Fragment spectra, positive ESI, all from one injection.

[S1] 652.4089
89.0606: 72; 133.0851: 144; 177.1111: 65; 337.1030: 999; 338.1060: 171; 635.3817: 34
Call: Best ion formula, uncertain: C28H62NO15+. It comes off at 208 s.

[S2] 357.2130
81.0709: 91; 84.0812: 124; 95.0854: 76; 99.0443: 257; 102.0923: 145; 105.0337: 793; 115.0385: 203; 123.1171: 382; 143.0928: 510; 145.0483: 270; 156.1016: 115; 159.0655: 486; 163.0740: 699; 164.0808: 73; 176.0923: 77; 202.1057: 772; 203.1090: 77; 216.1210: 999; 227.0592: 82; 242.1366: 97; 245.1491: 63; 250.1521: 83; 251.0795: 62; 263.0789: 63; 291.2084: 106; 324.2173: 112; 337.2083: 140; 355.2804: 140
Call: Best ion formula, uncertain: C16H29N4O5+. The call may need more than this one scan. Estimated probability 0.52. It comes off at 210 s.
Annotated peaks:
81.0709 = C6H9+
84.0812 = C5H10N+
95.0854 = C7H11+
99.0443 = C5H7O2+
102.0923 = C5H12NO+
105.0337 = C7H5O+
115.0385 = C5H7O3+
123.1171 = C9H15+
143.0928 = C5H11N4O+
145.0483 = C6H9O4+
156.1016 = C8H14NO2+
163.0740 = C10H11O2+ loss of C6H18N4O3
164.0808 = C8H10N3O+ loss of C8H19NO4
176.0923 = C7H14NO4+ loss of C9H15N3O
202.1057 = C9H16NO4+ loss of C7H13N3O
242.1366 = C12H20NO4+ loss of C4H9N3O
245.1491 = C11H21N2O4+ loss of C5H8N2O

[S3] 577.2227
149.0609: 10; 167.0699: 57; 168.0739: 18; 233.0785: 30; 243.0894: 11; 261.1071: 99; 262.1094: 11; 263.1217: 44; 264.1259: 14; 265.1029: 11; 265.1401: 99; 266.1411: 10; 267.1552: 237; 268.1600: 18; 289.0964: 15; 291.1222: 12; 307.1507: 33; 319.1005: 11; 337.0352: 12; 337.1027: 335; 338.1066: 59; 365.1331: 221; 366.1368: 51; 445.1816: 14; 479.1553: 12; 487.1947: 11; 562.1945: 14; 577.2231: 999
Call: Tentatively Ssioriside, COc1cc(CC(CO)C(COC2OCC(O)C(O)C2O)Cc2cc(OC)c(O)c(OC)c2)cc(OC)c1O or a related isomer (C27H38O12, [M+Na]+). Class: Lignan glycosides. This ion alone may not settle the call. Estimated probability 0.51. It comes off at 208 s.
Annotated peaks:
167.0699 = C9H11O3+
261.1071 = C13H18NaO4+
263.1217 = C13H20NaO4+
337.1027 = C18H18NaO5+
365.1331 = C20H22NaO5+
445.1816 = C22H30NaO8+ loss of C5H8O4
577.2231 = C27H38NaO12+ precursor

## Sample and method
Species: Homo sapiens
Mass spectrometer: maXis
Preparation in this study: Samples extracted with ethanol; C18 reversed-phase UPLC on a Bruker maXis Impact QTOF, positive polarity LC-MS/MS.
Clinical group: healthy late preterm infant
Material: oral cavity swab
Method: C18 RP-UPLC maXis Impact positive mode
